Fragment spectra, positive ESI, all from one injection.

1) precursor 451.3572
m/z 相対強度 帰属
57.0707 23 C4H9+
69.0706 8 C5H9+
71.0864 15 C5H11+
81.0704 10 C6H9+
83.0859 6 C6H11+
95.0862 10 C7H11+
105.0339 16 C7H5O+
109.1014 7 C8H13+
131.0854 9 C10H11+
157.0647 6 C11H9O+
159.0804 9 C11H11O+
171.0803 15 C12H11O+
185.0962 18 C13H13O+
187.0754 100 C12H11O2+
197.0964 14 C14H13O+
199.0759 15 C13H11O2+
211.1114 9 C15H15O+
213.0907 10 C14H13O2+
223.1117 7 C16H15O+
225.1274 6 C16H17O+
227.1071 10 C15H15O2+
451.3571 41 precursor
Annotation?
[M+H]+ of C31H46O2; a weak lead is Phylloquinone, CC(=CCC1=C(C)C(=O)c2ccccc2C1=O)CCCC(C)CCCC(C)CCCC(C)C or something close to it. Likely class: Prenol lipids. CE 27.5.
Ranked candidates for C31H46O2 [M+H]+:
  0.56 Phylloquinone, CC(=CCC1=C(C)C(=O)c2ccccc2C1=O)CCCC(C)CCCC(C)CCCC(C)C
  0.13 CC(=CCC1=C(C)C(=O)c2ccccc2C1=O)CCCC(C)CCC(C)CCCCC(C)C
  0.06 Cc1c2c(c3ccccc3c1O)OC(C)(CCCC(C)CCCC(C)CCCC(C)C)C=C2
  0.25 other

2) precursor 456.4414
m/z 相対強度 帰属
55.0551 2
57.0708 17 C4H9+
67.0551 2 C5H7+
69.0707 3 C5H9+
70.0660 16
71.0863 11 C5H11+
73.0290 2
81.0706 3 C6H9+
83.0863 3 C6H11+
85.1019 4 C6H13+
88.0763 19
95.0861 4 C7H11+
102.0919 14
109.1016 2
200.2010 52 C12H26NO+
218.2117 5 C12H28NO2+
283.2632 56 C18H35O2+
313.2740 2
456.4413 100 precursor
What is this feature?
Ion formula probably C28H58NO3+. CE 27.5.

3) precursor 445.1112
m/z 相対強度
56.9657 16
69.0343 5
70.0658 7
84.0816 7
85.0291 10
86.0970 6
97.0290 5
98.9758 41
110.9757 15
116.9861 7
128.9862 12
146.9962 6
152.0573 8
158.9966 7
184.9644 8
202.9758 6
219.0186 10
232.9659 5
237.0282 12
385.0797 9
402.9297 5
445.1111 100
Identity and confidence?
Low-mass fragments fit 97.0290 C5H5O2+, 86.0970 C5H12N+, 85.0291 C4H5O2+, 70.0658 C4H8N+. No formula scored well. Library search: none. CE 27.5.

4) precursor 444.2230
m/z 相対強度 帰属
70.0659 100 C4H8N+
72.0815 47 C4H10N+
84.0451 62 C4H6NO+
84.0815 37 C5H10N+
85.0290 20 C4H5O2+
86.0971 30 C5H12N+
93.0704 24 C7H9+
96.0449 24 C5H6NO+
98.0603 22 C5H8NO+
105.0705 14 C8H9+
107.0495 19 C7H7O+
118.0687 16
126.0553 95 C6H8NO2+
129.1030 18
138.0550 82 C7H8NO2+
144.0656 16 C6H10NO3+
163.1483 17 C12H19+
168.0658 54 C8H10NO3+
186.0755 22
187.1113 21 C13H15O+
201.1270 17 C14H17O+
247.1333 39 C15H19O3+
What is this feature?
C21H34NO9+; most likely C21H33NO9 as [M+H]+. No structure assigned. CE 27.5.

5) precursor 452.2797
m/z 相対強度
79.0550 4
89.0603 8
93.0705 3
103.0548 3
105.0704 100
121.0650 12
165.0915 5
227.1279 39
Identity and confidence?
Ranked ion formulas (unconfirmed): C28H38NO4+ (score 0.86, explains 84%). If C28H38NO4+: fragment formulas: 227.1279 C12H19O4+, 165.0915 C10H13O2+, 121.0650 C8H9O+, 105.0704 C8H9+, 79.0550 C6H7+. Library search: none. CE 27.5.

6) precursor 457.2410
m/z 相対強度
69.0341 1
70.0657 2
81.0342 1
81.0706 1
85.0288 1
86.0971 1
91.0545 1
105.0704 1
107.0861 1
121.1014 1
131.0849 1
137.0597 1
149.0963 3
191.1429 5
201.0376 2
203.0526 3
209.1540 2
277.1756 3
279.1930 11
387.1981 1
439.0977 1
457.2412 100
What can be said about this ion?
Low-mass fragments fit 149.0963 C10H13O+, 121.1014 C9H13+, 107.0861 C8H11+, 105.0704 C8H9+, 91.0545 C7H7+, 86.0971 C5H12N+, 85.0288 C4H5O2+, 81.0706 C6H9+, 81.0342 C5H5O+, 70.0657 C4H8N+, 69.0341 C4H5O+. No formula scored well. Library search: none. CE 27.5.

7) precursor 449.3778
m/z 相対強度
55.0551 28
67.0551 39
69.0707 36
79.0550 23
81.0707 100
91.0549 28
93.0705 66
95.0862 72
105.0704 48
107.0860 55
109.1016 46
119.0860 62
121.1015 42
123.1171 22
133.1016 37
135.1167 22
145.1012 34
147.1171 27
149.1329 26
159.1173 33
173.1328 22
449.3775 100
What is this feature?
Low-mass fragments fit 173.1328 C13H17+, 159.1173 C12H15+, 149.1329 C11H17+, 147.1171 C11H15+, 145.1012 C11H13+, 135.1167 C10H15+, 133.1016 C10H13+, 123.1171 C9H15+, 121.1015 C9H13+, 119.0860 C9H11+, 109.1016 C8H13+, 107.0860 C8H11+, 105.0704 C8H9+, 95.0862 C7H11+, 93.0705 C7H9+, 91.0549 C7H7+. No formula scored well. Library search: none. CE 27.5.

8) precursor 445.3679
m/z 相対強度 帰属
55.0552 27 C4H7+
57.0708 41 C4H9+
69.0707 44 C5H9+
71.0864 27 C5H11+
81.0706 25 C6H9+
83.0863 35 C6H11+
95.0861 23 C7H11+
97.1017 23 C7H13+
109.1017 17 C8H13+
135.0805 18 C9H11O+
137.0597 22 C8H9O2+
139.0754 24 C8H11O2+
149.0961 18 C10H13O+
165.0912 100 C10H13O2+
175.1122 18 C12H15O+
177.0910 16 C11H13O2+
202.0990 22 C13H14O2+•
203.1068 24 C13H15O2+
231.1382 20 C15H19O2+
399.3640 17 C28H47O+
427.3578 34 C29H47O2+
445.3688 36 precursor
Which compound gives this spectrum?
Ion formula probably C29H49O3+. CE 27.5.

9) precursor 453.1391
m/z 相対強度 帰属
53.0394 5 C4H5+
69.0342 8 C4H5O+
81.0343 42 C5H5O+
85.0291 13 C4H5O2+
91.0548 100 C7H7+
97.0290 9 C5H5O2+
99.0444 7 C5H7O2+
109.0290 28 C6H5O2+
115.0544 3
117.0700 3
127.0392 79 C6H7O3+
143.0490 7 C10H7O+
145.0498 5 C6H9O4+
161.0600 20 C10H9O2+
169.0500 7 C8H9O4+
171.0444 26 C11H7O2+
179.0705 15 C10H11O3+
187.0602 9 C8H11O5+
221.0813 5 C12H13O4+
229.0717 6 C10H13O6+
231.0658 3
249.0763 4
Identity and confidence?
C21H25O11+; most likely C21H24O11 as [M+H]+. No structure assigned. CE 27.5.

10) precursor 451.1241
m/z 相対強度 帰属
68.9978 8 C3HO2+
85.0291 8 C4H5O2+
86.0971 6
121.0288 100 C7H5O2+
136.0762 7
148.0757 8
153.0184 9 C7H5O4+
163.0393 24 C9H7O3+
165.0184 15 C8H5O4+
177.0183 9 C9H5O4+
191.0340 9 C10H7O4+
193.0501 6 C10H9O4+
195.0290 19 C9H7O5+
205.0498 10 C11H9O4+
219.0291 20 C11H7O5+
261.0396 7 C13H9O6+
283.0610 9 C16H11O5+
289.0612 8
295.0609 7
297.0602 12
313.0703 14
367.0817 7 C20H15O7+
Best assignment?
[M+H]+ of C21H22O11; best candidate, uncertain: 6C-glucosyl-2-hydroxynaringenin, O=C(CC(=O)c1c(O)cc(O)c(C2OC(CO)C(O)C(O)C2O)c1O)c1ccc(O)cc1. CE 27.5.
Ranked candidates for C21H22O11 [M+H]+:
  0.54 6C-glucosyl-2-hydroxynaringenin, O=C(CC(=O)c1c(O)cc(O)c(C2OC(CO)C(O)C(O)C2O)c1O)c1ccc(O)cc1
  0.05 O=C1CC(O)(c2ccc(O)cc2)Oc2c1c(O)cc(O)c2C1OC(CO)C(O)C(O)C1O
  0.41 other

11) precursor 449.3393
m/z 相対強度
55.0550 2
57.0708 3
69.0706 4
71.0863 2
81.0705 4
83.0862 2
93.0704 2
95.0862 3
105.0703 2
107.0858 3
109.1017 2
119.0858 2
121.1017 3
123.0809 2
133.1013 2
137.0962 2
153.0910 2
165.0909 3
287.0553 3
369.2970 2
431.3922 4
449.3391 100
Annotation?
Low-mass fragments fit 137.0962 C9H13O+, 133.1013 C10H13+, 123.0809 C8H11O+, 121.1017 C9H13+, 119.0858 C9H11+, 109.1017 C8H13+, 107.0858 C8H11+, 105.0703 C8H9+, 95.0862 C7H11+, 93.0704 C7H9+, 83.0862 C6H11+, 81.0705 C6H9+. No formula scored well. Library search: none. CE 27.5.

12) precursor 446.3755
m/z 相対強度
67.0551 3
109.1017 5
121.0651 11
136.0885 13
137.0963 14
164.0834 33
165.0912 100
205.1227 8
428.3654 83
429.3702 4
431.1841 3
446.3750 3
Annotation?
Neutral losses: H2O to 428.3654. Ranked ion formulas (unconfirmed): C27H48N3O2+ (score 0.55, explains 83%). If right, neutral C27H47N3O2, [M+H]+. If C27H48N3O2+: fragment formulas: 428.3654 C27H46N3O+, 205.1227 C13H17O2+, 165.0912 C10H13O2+, 137.0963 C9H13O+, 121.0651 C8H9O+, 109.1017 C8H13+. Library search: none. CE 27.5.

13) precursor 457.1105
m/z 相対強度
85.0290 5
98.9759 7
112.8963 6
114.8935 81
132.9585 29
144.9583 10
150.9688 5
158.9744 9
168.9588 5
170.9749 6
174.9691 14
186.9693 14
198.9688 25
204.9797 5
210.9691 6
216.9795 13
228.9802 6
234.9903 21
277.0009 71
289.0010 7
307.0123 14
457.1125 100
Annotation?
Low-mass fragments fit 85.0290 C4H5O2+. No formula scored well. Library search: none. CE 27.5.

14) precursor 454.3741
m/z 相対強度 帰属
55.0551 4
57.0708 36 C4H9+
71.0863 24 C5H11+
73.0656 6 C4H9O+
81.0705 3
85.1019 21 C6H13+
89.0604 100 C4H9O2+
97.1016 5 C7H13+
99.1174 4
133.0862 46 C6H13O3+
155.1796 3
177.1120 16 C8H17O4+
199.2063 4
243.2319 8 C15H31O2+
283.1752 13 C12H27O7+
437.3485 14 C23H49O7+
Annotation?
[M+NH4]+ of C23H48O7; a weak lead is CCCCCCCCCCCOCCOCCOCCOCCOCCOCCO or something close to it. Likely class: Organooxygen compounds. CE 27.5.
Ranked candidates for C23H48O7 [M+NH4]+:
  0.66 CCCCCCCCCCCOCCOCCOCCOCCOCCOCCO
  0.34 other

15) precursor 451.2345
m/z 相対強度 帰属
55.0551 4 C4H7+
72.0816 51 C4H10N+
103.0547 4
118.0651 3
120.0811 100 C8H10N+
137.0600 9 C8H9O2+
144.0808 3
146.0603 17 C9H8NO+
159.0919 7 C10H11N2+
173.0600 7 C11H9O2+
188.0708 37 C11H10NO2+
205.0974 20 C11H13N2O2+
219.1494 41 C13H19N2O+
229.0497 16 C13H9O4+
247.1443 13 C14H19N2O2+
289.0709 37
352.1658 8 C20H22N3O3+
What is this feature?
[M+H]+ of C25H30N4O4; a weak lead is CC(C)C(N)C(=O)NC(Cc1ccccc1)C(=O)NC(Cc1c[nH]c2ccccc12)C(=O)O or something close to it. CE 27.5.
Ranked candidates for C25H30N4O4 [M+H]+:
  0.61 CC(C)C(N)C(=O)NC(Cc1ccccc1)C(=O)NC(Cc1c[nH]c2ccccc12)C(=O)O
  0.13 CC(C)C(NC(=O)C(N)Cc1ccccc1)C(=O)NC(Cc1c[nH]c2ccccc12)C(=O)O
  0.26 other

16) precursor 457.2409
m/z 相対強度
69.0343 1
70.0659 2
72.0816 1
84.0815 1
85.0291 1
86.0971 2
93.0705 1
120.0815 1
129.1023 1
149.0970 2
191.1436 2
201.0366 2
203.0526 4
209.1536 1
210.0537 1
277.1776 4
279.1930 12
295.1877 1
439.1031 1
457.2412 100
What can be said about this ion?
Neutral losses: C6H12O6 to 277.1776. Low-mass fragments fit 149.0970 C10H13O+, 86.0971 C5H12N+, 85.0291 C4H5O2+, 84.0815 C5H10N+. No formula scored well. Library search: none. CE 27.5.

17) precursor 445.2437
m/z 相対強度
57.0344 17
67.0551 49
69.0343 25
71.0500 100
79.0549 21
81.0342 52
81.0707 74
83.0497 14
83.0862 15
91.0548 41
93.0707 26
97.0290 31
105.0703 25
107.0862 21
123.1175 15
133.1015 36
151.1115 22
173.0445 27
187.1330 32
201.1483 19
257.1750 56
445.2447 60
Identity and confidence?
Low-mass fragments fit 133.1015 C10H13+, 123.1175 C9H15+, 107.0862 C8H11+, 105.0703 C8H9+, 97.0290 C5H5O2+, 91.0548 C7H7+, 83.0862 C6H11+, 83.0497 C5H7O+, 79.0549 C6H7+. No formula scored well. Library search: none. CE 27.5.

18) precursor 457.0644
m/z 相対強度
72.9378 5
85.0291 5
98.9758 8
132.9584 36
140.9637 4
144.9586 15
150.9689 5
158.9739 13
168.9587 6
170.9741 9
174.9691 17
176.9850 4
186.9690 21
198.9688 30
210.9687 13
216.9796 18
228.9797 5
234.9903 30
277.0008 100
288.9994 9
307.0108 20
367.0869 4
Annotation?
Likely inorganic or metal-containing ion. CE 27.5.

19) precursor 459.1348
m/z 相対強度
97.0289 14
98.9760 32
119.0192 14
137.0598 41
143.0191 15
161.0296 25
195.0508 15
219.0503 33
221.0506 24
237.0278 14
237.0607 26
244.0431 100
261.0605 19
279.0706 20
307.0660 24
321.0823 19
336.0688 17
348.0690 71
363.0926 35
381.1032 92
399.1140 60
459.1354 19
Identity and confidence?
Neutral losses: C2H4O2 to 399.1140. Low-mass fragments fit 97.0289 C5H5O2+. No formula scored well. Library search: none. CE 27.5.

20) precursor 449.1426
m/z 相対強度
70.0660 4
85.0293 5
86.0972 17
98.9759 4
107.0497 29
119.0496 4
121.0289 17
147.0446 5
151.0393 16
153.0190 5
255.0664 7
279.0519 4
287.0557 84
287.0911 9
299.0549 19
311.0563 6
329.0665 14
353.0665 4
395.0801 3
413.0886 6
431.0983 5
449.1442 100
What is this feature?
Neutral losses: C6H10O5 to 287.0911. Low-mass fragments fit 107.0497 C7H7O+, 86.0972 C5H12N+. No formula scored well. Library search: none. CE 27.5.

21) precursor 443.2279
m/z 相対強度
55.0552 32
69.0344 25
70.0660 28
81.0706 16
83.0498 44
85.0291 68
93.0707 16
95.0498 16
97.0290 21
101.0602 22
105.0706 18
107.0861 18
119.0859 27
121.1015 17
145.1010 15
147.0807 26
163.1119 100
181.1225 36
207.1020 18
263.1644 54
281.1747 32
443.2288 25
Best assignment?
Neutral losses: C6H10O5 to 281.1747, C6H12O6 to 263.1644. Low-mass fragments fit 163.1119 C11H15O+, 145.1010 C11H13+, 121.1015 C9H13+, 119.0859 C9H11+, 107.0861 C8H11+, 105.0706 C8H9+, 101.0602 C5H9O2+, 97.0290 C5H5O2+, 95.0498 C6H7O+, 85.0291 C4H5O2+, 83.0498 C5H7O+. No formula scored well. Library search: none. CE 27.5.

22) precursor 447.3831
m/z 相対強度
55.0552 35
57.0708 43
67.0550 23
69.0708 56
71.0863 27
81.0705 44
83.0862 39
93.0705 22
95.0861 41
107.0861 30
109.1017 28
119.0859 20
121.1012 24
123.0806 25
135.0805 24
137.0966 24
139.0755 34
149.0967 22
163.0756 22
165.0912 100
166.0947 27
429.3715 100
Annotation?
Low-mass fragments fit 149.0967 C10H13O+, 137.0966 C9H13O+, 135.0805 C9H11O+, 123.0806 C8H11O+, 121.1012 C9H13+, 119.0859 C9H11+, 109.1017 C8H13+, 107.0861 C8H11+, 95.0861 C7H11+, 93.0705 C7H9+, 83.0862 C6H11+, 81.0705 C6H9+. No formula scored well. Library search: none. CE 27.5.

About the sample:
Source given for the study: Arundina graminifolia
MS platform: Q Exactive
Dataset: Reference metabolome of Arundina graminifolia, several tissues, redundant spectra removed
